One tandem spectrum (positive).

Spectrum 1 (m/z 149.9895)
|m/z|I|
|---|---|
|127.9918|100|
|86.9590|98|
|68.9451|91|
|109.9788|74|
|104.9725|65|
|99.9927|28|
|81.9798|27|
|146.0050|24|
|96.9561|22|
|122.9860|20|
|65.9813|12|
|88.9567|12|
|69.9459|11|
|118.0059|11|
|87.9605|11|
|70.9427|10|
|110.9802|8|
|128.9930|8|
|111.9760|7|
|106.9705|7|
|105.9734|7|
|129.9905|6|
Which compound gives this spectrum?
Reads as inorganic or metal-containing ion. Confidence 0.65. Retention 13 s.

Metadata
Species: Sarcophyton glaucum
Mass spectrometer: maXis
Study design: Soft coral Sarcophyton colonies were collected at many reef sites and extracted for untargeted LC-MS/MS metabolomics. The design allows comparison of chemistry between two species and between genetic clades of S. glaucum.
This injection: extract: dichloromethane-methanol (1:1); genotype: clade F; material: soft coral tissue, dried; method: C18 reverse phase, ESI positive, maXis; latitude and longitude as deposited: 7.27 N, 134.53 E
Title: Sarcophyton coral samples from Palau
Tags: coral
